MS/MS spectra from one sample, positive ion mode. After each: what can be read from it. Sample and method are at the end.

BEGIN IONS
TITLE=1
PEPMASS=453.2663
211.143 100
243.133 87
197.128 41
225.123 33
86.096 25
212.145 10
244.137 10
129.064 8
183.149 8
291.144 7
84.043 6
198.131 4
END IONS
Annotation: Best ion formula, uncertain: C22H37N4O6+. Estimated probability 0.68. Retention 2.3 min.
Assigned peaks: 291.144 = C14H19N4O3+; 243.133 = C11H19N2O4+; 225.123 = C11H17N2O3+; 211.143 = C11H19N2O2+; 197.128 = C10H17N2O2+; 183.149 = C10H19N2O+; 86.096 = C5H12N+

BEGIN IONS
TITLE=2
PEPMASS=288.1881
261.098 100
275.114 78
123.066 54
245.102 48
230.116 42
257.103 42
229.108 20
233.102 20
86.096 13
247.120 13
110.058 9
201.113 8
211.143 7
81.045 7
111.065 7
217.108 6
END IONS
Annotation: Best ion formula, uncertain: C13H26N3O4+. Much of the strong signal is not assigned to this ion. Retention 2.9 min.

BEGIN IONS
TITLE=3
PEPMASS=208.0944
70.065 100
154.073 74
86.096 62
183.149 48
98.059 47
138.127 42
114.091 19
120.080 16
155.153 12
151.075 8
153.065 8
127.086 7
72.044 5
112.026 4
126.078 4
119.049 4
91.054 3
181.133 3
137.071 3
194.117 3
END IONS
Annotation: Best ion formula, uncertain: C11H14NO3+. This spectrum alone may not be enough to confirm it. Retention 3.0 min.

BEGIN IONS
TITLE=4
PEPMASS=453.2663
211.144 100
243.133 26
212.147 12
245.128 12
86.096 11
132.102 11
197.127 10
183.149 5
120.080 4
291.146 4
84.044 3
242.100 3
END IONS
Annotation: Best ion formula, uncertain: C22H37N4O6+. Estimated probability 0.68. Retention 3.1 min.
Assigned peaks: 245.128 = C14H17N2O2+; 243.133 = C11H19N2O4+; 211.144 = C11H19N2O2+; 197.127 = C10H17N2O2+; 183.149 = C10H19N2O+; 132.102 = C6H14NO2+; 120.080 = C8H10N+; 86.096 = C5H12N+

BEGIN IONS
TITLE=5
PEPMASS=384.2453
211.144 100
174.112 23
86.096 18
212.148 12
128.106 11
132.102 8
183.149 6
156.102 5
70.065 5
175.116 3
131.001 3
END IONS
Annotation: Small ions: 132.102 C6H14NO2+, 86.096 C5H12N+. Possible markers: 86.096 (leucine or isoleucine immonium). Candidate ion formulas, none certain: C19H34N3O5+ (82% of fragment height). Retention 3.2 min.

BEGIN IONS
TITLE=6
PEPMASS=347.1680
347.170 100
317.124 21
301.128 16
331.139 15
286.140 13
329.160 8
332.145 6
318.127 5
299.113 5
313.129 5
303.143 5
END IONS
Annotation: C17H23N4O4+; most likely C17H22N4O4 as [M+H]+. No structure assigned. Estimated probability 0.87. Retention 3.8 min.
Assigned peaks: 347.170 = C17H23N4O4+ precursor; 331.139 = C16H19N4O4+ (loss of CH4); 329.160 = C17H21N4O3+ (loss of H2O); 317.124 = C15H17N4O4+ (loss of C2H6); 313.129 = C16H17N4O3+ (loss of CH6O); 301.128 = C15H17N4O3+ (loss of C2H6O); 299.113 = C15H15N4O3+ (loss of C2H8O); 286.140 = C15H18N4O2+•

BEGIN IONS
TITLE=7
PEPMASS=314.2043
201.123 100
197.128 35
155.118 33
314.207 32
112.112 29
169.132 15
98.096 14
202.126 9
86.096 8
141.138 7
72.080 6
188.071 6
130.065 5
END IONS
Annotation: C15H28N3O4+; most likely C15H27N3O4 as [M+H]+. No structure assigned. Likely class: Carboxylic acids and derivatives. Estimated probability 0.70. Retention 3.9 min.
Assigned peaks: 314.207 = C15H28N3O4+ precursor; 201.123 = C9H17N2O3+; 197.128 = C10H17N2O2+; 169.132 = C9H17N2O+; 155.118 = C8H15N2O+; 141.138 = C8H17N2+; 130.065 = C9H8N+; 112.112 = C7H14N+; 98.096 = C6H12N+; 86.096 = C5H12N+; 72.080 = C4H10N+

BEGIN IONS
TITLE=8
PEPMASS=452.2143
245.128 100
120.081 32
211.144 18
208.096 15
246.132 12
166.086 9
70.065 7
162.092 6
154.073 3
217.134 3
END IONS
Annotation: Best ion formula, uncertain: C25H30N3O5+. Estimated probability 0.69. Retention 4.0 min.
Assigned peaks: 245.128 = C14H17N2O2+; 211.144 = C11H19N2O2+; 208.096 = C11H14NO3+; 166.086 = C9H12NO2+; 162.092 = C10H12NO+; 120.081 = C8H10N+; 70.065 = C4H8N+

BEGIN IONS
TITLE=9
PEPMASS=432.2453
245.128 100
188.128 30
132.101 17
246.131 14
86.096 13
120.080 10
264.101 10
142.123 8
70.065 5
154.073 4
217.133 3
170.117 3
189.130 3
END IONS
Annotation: Small ions: 142.123 C8H16NO+, 120.080 C8H10N+, 86.096 C5H12N+, 70.065 C4H8N+. Retention 4.4 min.

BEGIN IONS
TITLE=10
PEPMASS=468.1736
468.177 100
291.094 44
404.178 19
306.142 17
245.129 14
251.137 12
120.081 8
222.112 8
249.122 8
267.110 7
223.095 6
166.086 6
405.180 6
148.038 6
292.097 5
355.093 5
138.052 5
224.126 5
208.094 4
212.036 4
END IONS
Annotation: Small ions: 120.081 C8H10N+. Possible markers: 120.081 (phenylalanine immonium). Candidate ion formulas, none certain: C19H31N3NaO7S+ (100% of fragment height). Retention 4.5 min.

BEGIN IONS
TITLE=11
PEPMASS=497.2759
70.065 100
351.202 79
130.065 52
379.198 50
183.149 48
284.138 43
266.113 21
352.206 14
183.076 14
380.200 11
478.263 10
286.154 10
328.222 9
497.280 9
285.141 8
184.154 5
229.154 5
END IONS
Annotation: C23H38N5O7+; most likely C23H37N5O7 as [M+H]+. No structure assigned. The selected precursor is its M+1 isotope peak. Estimated probability 0.84. Retention 4.8 min.

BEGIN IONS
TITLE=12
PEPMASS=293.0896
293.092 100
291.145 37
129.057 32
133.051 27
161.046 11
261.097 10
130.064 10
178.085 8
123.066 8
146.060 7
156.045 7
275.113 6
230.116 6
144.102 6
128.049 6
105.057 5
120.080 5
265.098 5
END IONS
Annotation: Ion formula C17H13N2O3+; adduct and structure open. Estimated probability 1.00. Retention 5.5 min.
Assigned peaks: 293.092 = C17H13N2O3+ precursor; 265.098 = C16H13N2O2+ (loss of CO); 161.046 = C9H7NO2+•; 156.045 = C10H6NO+; 146.060 = C9H8NO+; 133.051 = C8H7NO+•; 130.064 = C9H8N+; 129.057 = C9H7N+•; 128.049 = C9H6N+; 105.057 = C7H7N+•

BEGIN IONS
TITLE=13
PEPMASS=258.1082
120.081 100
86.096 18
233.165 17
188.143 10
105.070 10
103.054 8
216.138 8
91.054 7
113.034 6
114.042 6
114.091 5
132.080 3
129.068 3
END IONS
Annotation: Small ions: 120.081 C8H10N+, 113.034 C4H5N2O2+, 105.070 C8H9+, 103.054 C8H7+, 91.054 C7H7+, 86.096 C5H12N+. Possible markers: 120.081 (phenylalanine immonium), 86.096 (leucine or isoleucine immonium). Retention 6.1 min.

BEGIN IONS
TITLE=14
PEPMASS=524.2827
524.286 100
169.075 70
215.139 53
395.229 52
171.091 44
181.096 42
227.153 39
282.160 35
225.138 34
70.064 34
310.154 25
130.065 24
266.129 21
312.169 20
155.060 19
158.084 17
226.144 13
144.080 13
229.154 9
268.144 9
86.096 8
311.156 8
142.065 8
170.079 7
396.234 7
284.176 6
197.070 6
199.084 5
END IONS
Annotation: Small ions: 171.091 C11H11N2+, 144.080 C10H10N+, 142.065 C10H8N+, 130.065 C9H8N+, 86.096 C5H12N+, 70.064 C4H8N+. Possible markers: 130.065 (indole methylene), 70.064 (proline immonium). Retention 6.4 min.

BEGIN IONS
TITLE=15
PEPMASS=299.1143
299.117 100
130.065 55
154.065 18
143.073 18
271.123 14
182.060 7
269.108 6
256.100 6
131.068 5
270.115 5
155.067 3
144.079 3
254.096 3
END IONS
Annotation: Best ion formula, uncertain: C20H15N2O+. Estimated probability 0.75. Retention 6.6 min.
Assigned peaks: 299.117 = C20H15N2O+ precursor; 271.123 = C19H15N2+ (loss of CO); 269.108 = C19H13N2+ (loss of CH2O); 256.100 = C18H12N2+•; 254.096 = C19H12N+ (loss of CH3NO); 182.060 = C12H8NO+; 154.065 = C11H8N+; 143.073 = C10H9N+•; 130.065 = C9H8N+

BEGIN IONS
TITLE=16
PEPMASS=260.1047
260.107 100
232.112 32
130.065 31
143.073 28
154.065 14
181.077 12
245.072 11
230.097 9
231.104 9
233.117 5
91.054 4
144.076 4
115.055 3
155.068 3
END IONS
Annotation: Best ion formula, uncertain: C18H14NO+. Estimated probability 0.89. Retention 6.6 min.
Assigned peaks: 260.107 = C18H14NO+ precursor; 232.112 = C17H14N+ (loss of CO); 231.104 = C17H13N+•; 230.097 = C17H12N+ (loss of CH2O); 154.065 = C11H8N+; 143.073 = C10H9N+•; 130.065 = C9H8N+; 115.055 = C9H7+; 91.054 = C7H7+

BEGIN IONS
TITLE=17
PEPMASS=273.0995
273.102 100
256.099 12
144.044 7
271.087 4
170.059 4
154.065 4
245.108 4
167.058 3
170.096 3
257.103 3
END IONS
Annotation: Best ion formula, uncertain: C18H13N2O+. This scan alone may not settle the call. Estimated probability 0.69. Retention 6.6 min.
Assigned peaks: 273.102 = C18H13N2O+ precursor; 256.099 = C18H12N2+•; 245.108 = C17H13N2+ (loss of CO); 170.059 = C11H8NO+; 154.065 = C11H8N+; 144.044 = C9H6NO+
Chance of each structure for C18H12N2O [M+H]+: 5,7-dihydroindolo[2,3-b]carbazol-6-ol, Oc1c2[nH]c3ccccc3c2cc2c1[nH]c1ccccc12, p=0.13; Oc1c2ccccc2n2ccc3c4ccccc4[nH]c3c12 (in silico), p=0.05; other, p=0.82

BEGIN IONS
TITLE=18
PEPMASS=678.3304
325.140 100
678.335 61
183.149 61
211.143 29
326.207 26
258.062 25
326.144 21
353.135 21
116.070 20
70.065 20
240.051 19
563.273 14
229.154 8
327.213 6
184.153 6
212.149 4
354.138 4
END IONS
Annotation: Small ions: 116.070 C5H10NO2+, 70.065 C4H8N+. Possible markers: 70.065 (proline immonium). Candidate ion formulas, none certain: C35H49N3NaO9+ (97% of fragment height). Retention 7.5 min.

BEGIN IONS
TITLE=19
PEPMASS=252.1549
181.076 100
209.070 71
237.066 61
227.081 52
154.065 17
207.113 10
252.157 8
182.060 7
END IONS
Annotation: Best ion formula, uncertain: C12H23NNaO3+. Another ion of the same compound would help confirm this. Much of the strong signal is not assigned to this ion. Retention 7.5 min.

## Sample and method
MS platform: impact
Preparation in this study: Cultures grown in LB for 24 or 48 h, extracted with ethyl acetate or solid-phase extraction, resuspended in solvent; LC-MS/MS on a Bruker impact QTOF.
Run details: time: 48 h; extract: ethyl acetate; run type: medium control; treatment: untreated control; medium: LB
Title: Burkholderia trimethoprim LB
Accession: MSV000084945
